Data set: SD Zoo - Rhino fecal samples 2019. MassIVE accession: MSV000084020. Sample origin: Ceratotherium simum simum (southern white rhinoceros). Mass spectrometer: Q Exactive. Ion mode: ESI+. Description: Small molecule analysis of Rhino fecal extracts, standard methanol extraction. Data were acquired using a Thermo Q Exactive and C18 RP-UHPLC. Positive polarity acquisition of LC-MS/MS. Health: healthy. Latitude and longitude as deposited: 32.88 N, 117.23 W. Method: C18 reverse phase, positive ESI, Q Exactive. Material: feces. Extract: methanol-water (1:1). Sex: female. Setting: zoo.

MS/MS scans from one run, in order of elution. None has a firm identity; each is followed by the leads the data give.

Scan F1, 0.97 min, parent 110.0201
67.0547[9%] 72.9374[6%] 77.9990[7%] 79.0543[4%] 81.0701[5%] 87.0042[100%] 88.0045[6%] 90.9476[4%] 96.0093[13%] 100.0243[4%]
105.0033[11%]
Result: Reads as magnesium adduct ion (MgC2H4N3O+). A better scan would help confirm this.

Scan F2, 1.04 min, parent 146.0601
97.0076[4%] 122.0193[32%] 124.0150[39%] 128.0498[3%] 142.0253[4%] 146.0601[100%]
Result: Ion formula C9H8NO+; adduct and structure open.

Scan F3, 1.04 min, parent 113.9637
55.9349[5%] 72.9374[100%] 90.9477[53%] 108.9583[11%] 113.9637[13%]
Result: Reads as iron adduct ion (FeC2H4NO+).

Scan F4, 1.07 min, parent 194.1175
58.0656[19%] [C3H8N+] 84.9598[8%] 105.0700[3%] [C8H9+] 107.0491[4%] [C7H7O+] 135.0441[63%] [C8H7O2+] 136.0473[4%] 170.9141[4%] 188.9238[14%] 194.1176[100%] [C11H16NO2+ precursor]
Result: [M]+ of C11H16NO2; best candidate, uncertain: (4-carboxyphenyl)methyl-trimethylazanium, C[N+](C)(C)Cc1ccc(C(=O)O)cc1.
Ranked candidates for C11H16NO2 [M]+: (4-carboxyphenyl)methyl-trimethylazanium, C[N+](C)(C)Cc1ccc(C(=O)O)cc1, p=0.66 | (3-carboxyphenyl)methyl-trimethylazanium, C[N+](C)(C)Cc1cccc(C(=O)O)c1, p=0.03 | none of these, p=0.31

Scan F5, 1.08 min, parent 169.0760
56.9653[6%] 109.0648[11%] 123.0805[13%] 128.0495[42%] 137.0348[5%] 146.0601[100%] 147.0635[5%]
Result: Ion formula probably C11H9N2+. Much of the strong signal is not assigned to this ion.

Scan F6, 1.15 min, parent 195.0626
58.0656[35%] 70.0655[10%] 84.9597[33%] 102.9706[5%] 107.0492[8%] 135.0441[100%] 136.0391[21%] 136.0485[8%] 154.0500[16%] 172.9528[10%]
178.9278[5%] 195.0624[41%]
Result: Low-mass fragments fit 154.0500 C7H8NO3+, 136.0391 C7H6NO2+. Formula: undetermined. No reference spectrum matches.

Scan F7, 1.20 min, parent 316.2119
55.0548[10%] [C4H7+] 58.0658[12%] [C3H8N+] 78.9097[9%] 83.0491[8%] [C5H7O+] 84.0810[17%] [C5H10N+] 85.0646[8%] [C5H9O+] 99.0442[14%] [C5H7O2+] 101.0596[19%] [C5H9O2+] 123.1167[10%] [C9H15+] 159.0653[24%] [C7H11O4+]
176.0920[29%] [C7H14NO4+] 185.0829[9%] 216.1021[55%] 216.1231[90%] [C10H18NO4+] 270.9912[7%] 285.1353[23%] 293.2780[8%] 316.2115[100%] [C16H30NO5+ precursor]
Result: C16H30NO5+; most likely C16H29NO5 as [M+H]+. No structure assigned.
Ranked candidates for C16H29NO5 [M+H]+: COC(=O)CCC(=O)OCCN1C(C)(C)CC(O)CC1(C)C, p=0.34 | C=C(CC(=O)OC)OOCCN1C(C)(C)CC(O)CC1(C)C, p=0.19 | none of these, p=0.47

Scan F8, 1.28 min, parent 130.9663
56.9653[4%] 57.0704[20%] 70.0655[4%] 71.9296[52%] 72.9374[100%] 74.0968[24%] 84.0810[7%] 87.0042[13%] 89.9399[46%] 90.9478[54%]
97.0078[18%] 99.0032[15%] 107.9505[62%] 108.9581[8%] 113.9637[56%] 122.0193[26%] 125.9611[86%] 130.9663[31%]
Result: Likely inorganic or metal-containing ion.

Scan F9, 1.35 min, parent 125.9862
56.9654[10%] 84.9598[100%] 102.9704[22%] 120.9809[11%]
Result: Reads as calcium adduct ion (CaC3H4NO2+).

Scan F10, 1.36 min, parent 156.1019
56.9652[7%] 69.0702[16%] [C5H9+] 74.0967[8%] [C4H12N+] 95.0854[18%] [C7H11+] 97.0648[10%] [C6H9O+] 110.0603[10%] [C6H8NO+] 110.0711[10%] 110.0965[9%] [C7H12N+] 111.0804[14%] [C7H11O+] 115.9640[8%]
116.0496[8%] 126.0913[18%] [C7H12NO+] 128.0499[11%] 129.0693[5%] 138.0914[23%] [C8H12NO+] 139.0756[12%] [C8H11O2+] 146.0602[32%] 156.1021[100%] [C8H14NO2+ precursor]
Result: C8H14NO2+; most likely C8H13NO2 as [M+H]+. No structure assigned.

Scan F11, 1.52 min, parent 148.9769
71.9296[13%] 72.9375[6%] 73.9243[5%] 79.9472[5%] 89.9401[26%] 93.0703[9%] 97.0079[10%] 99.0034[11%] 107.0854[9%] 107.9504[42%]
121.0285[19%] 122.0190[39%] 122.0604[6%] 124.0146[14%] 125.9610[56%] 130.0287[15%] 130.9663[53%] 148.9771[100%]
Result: Likely inorganic or metal-containing ion.

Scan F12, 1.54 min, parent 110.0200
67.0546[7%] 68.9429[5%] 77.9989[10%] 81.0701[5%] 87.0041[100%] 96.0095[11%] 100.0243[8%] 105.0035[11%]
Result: Reads as magnesium adduct ion (MgC2H4N3O+). A better scan would help confirm this.

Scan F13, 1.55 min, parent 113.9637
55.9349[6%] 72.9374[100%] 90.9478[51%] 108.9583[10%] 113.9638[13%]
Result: Reads as iron adduct ion (FeC2H4NO+).

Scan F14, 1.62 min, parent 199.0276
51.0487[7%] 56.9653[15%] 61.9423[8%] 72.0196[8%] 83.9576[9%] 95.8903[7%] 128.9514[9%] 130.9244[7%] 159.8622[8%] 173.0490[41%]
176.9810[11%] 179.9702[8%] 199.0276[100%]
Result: Likely inorganic or metal-containing ion.

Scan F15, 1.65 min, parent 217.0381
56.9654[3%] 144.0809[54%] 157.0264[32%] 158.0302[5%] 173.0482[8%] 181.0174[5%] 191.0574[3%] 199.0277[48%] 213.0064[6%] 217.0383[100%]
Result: Precursor loses H2O to 199.0277, CO2 to 173.0482. Formula: undetermined. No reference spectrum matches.

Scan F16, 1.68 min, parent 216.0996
144.0807[39%] [C10H10N+] 157.0259[100%] [C8H6NaO2+] 173.0488[7%] 199.0278[43%] 216.1000[23%] [C11H15NNaO2+ precursor]
Result: Ion formula probably C11H15NNaO2+.
Ranked candidates for C11H15NO2 [M+Na]+: 2-phenyl-2-(trimethylazaniumyl)acetate, C[N+](C)(C)C(C(=O)[O-])c1ccccc1, p=0.10 | none of these, p=0.90

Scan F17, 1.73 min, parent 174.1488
55.0547[5%] [C4H7+] 69.0702[15%] [C5H9+] 93.0699[5%] [C7H9+] 95.0856[6%] [C7H11+] 97.1013[10%] [C7H13+] 121.1009[7%] [C9H13+] 146.0601[43%] 148.9760[4%] 156.1023[33%] 156.1383[100%] [C9H18NO+]
157.1423[8%] 174.1489[39%] [C9H20NO2+ precursor]
Result: [M+H]+ of C9H19NO2; best candidate, uncertain: 9-aminononanoic acid, NCCCCCCCCC(=O)O.
Ranked candidates for C9H19NO2 [M+H]+: 9-aminononanoic acid, NCCCCCCCCC(=O)O, p=0.64 | none of these, p=0.36

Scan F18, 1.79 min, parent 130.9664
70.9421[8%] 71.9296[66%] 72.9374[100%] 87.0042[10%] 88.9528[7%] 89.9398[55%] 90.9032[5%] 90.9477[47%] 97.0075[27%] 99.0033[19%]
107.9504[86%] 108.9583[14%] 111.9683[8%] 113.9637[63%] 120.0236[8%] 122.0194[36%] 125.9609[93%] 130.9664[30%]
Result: Reads as iron adduct ion (FeC2H5NO2+).

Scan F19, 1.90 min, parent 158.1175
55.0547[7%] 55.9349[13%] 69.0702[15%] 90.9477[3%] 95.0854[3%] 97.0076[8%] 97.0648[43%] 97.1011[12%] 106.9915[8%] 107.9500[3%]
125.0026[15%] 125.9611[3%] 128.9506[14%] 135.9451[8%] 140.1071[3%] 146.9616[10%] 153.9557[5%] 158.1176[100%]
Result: Ion formula C8H16NO2+; adduct and structure open.

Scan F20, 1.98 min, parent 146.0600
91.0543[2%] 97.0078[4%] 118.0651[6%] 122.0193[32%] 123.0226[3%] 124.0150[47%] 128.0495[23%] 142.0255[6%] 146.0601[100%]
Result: Ion formula C9H8NO+; adduct and structure open.

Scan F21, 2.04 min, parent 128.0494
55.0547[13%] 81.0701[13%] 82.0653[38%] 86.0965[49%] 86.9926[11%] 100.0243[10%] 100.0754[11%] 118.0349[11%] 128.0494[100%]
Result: Ion formula probably C9H6N+. This ion alone may not settle the call.

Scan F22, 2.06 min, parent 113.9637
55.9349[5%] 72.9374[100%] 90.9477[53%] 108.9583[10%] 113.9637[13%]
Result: Reads as iron adduct ion (FeC2H4NO+).

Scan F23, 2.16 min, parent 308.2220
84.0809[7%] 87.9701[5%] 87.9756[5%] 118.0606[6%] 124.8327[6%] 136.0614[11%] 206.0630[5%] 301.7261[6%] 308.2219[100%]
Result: Ion formula probably C18H30NO3+. A better scan would help confirm this.

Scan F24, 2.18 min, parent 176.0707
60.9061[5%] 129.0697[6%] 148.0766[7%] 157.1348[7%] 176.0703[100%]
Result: Ion formula probably C10H10NO2+. This ion alone may not settle the call.

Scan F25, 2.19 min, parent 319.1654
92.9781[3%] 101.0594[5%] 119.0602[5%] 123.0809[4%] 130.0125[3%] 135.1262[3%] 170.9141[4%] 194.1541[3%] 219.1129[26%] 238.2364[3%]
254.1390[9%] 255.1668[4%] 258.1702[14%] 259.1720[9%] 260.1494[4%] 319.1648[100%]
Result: Low-mass fragments fit 123.0809 C8H11O+, 119.0602 C7H7N2+, 101.0594 C5H9O2+. Formula: undetermined. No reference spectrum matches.
